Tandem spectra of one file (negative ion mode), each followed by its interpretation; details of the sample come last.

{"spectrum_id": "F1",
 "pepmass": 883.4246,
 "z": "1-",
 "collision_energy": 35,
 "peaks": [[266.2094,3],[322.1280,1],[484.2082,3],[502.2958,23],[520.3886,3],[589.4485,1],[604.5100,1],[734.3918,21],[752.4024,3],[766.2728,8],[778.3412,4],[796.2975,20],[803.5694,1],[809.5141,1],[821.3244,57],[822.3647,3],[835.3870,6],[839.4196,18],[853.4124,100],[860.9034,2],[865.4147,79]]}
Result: Precursor loses H2O to 865.4147, CH2O to 853.4124. It comes off at 65.3 min.

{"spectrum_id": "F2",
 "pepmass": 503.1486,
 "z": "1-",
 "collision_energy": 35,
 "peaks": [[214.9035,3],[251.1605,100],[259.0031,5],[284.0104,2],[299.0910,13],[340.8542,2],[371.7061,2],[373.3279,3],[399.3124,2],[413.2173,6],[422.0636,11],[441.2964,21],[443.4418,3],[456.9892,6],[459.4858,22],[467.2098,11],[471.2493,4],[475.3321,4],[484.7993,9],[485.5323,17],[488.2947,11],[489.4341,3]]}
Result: Ranked ion formulas (unconfirmed): C24H27N2O8S- 0.11. It comes off at 73.7 min.

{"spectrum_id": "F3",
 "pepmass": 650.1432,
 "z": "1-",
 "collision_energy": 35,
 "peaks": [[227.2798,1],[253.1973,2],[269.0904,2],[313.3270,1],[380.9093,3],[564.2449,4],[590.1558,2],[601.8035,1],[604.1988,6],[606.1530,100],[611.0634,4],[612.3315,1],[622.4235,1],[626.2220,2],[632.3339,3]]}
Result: Ranked ion formulas (unconfirmed): C21H32NO22- 0.13. Precursor loses CO2 to 606.1530. It comes off at 66.2 min.

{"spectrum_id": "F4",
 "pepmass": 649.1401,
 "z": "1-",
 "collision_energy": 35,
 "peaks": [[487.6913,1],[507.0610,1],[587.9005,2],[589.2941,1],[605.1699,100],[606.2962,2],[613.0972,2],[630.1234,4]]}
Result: Ranked ion formulas (unconfirmed): C37H24F3N2O4S- 0.29; C40H23F2N2O3S- 0.18. It comes off at 64.2 min.

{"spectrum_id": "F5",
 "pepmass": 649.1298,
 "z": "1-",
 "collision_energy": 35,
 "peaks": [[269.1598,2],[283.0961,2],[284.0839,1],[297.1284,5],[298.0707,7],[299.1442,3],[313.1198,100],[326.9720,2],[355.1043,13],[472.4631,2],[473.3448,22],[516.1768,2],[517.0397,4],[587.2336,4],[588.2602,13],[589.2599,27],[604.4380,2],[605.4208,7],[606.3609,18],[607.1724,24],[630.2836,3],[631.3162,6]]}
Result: Ranked ion formulas (unconfirmed): C31H25N2O14- 0.17. It comes off at 53.0 min.

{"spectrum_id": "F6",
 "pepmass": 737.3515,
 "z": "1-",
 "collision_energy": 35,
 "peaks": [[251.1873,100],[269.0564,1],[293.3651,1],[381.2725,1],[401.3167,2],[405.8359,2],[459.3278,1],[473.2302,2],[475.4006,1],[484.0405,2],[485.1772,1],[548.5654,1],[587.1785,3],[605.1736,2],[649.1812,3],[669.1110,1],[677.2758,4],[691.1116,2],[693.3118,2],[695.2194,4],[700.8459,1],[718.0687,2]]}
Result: Ranked ion formulas (unconfirmed): C36H53N2O14- 0.13. It comes off at 73.5 min.

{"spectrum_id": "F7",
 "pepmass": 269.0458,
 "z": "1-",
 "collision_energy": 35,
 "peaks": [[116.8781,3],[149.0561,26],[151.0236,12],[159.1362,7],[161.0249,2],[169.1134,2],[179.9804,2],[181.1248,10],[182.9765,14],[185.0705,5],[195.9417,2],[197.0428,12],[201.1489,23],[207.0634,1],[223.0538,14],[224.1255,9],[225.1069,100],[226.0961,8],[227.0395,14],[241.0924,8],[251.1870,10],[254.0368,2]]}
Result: Ion formula probably C15H9O5-. A better scan would help confirm this. Much of the strong signal is not assigned to this ion. It comes off at 65.8 min.

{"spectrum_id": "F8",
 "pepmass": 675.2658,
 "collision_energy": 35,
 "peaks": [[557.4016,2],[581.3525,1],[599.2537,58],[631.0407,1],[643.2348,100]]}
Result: Ranked ion formulas (unconfirmed): C27H48O17P- 0.09. It comes off at 51.4 min.

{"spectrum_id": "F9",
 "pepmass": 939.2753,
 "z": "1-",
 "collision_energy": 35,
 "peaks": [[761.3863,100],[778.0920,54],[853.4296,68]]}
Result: Ion formula probably C42H51O24-. A better scan would help confirm this. Much of the strong signal is not assigned to this ion. It comes off at 45.8 min.

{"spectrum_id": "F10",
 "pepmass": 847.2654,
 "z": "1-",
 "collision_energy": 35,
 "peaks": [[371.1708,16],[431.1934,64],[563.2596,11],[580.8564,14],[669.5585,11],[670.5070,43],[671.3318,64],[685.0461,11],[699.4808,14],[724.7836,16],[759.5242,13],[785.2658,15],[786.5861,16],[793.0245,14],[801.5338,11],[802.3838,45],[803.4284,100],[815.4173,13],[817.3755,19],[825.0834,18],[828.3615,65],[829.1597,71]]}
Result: Ion formula probably C40H47O20-. Much of the strong signal is not assigned to this ion. It comes off at 48.1 min.

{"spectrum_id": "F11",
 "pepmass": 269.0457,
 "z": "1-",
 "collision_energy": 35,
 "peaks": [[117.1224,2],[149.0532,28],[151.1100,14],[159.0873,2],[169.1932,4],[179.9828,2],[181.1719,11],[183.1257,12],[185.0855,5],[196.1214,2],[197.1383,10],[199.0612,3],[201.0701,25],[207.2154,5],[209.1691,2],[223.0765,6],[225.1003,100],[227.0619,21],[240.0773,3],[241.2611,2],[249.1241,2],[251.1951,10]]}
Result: Ion formula probably C15H9O5-. Much of the strong signal is not assigned to this ion. It comes off at 75.0 min.

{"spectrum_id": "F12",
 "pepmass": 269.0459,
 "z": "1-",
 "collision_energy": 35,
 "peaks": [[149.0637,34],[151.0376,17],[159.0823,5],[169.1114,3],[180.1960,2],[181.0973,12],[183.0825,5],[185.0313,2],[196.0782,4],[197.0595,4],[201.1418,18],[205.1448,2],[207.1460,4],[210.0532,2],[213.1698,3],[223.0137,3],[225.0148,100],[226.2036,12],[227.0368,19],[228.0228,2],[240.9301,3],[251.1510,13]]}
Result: Ion formula probably C15H9O5-. Possibly formed in the source. Much of the strong signal is not assigned to this ion. It comes off at 72.4 min.

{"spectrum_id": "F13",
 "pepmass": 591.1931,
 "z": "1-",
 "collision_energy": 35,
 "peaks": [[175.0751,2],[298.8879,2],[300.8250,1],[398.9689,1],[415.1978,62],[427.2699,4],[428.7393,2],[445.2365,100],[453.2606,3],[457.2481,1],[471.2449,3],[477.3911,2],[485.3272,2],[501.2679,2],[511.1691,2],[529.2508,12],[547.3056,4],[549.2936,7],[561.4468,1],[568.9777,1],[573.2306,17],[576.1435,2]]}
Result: Ion formula probably C25H35O16-. Much of the strong signal is not assigned to this ion. It comes off at 51.8 min.

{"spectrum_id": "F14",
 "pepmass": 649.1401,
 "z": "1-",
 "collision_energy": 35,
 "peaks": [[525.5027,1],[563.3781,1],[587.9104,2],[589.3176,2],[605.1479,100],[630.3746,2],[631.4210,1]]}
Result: Ranked ion formulas (unconfirmed): C22H34O20P- 0.30. It comes off at 63.6 min.

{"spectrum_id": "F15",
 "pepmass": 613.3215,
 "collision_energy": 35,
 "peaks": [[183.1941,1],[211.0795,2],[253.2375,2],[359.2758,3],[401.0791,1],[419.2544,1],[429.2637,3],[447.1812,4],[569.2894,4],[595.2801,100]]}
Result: Ion formula probably C31H49O12-. A better scan would help confirm this. Much of the strong signal is not assigned to this ion. It comes off at 69.7 min.

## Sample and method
Listed for the study as a whole: Petroselinum crispum, blank sample
MS platform: LTQ-FT (Thermo Fisher Scientific)
This injection: organism: Petroselinum crispum; tissue: shoot; treatment: greenhouse grown; cultivar: Paramount
Title: LC-MS analysis of parsley
Repository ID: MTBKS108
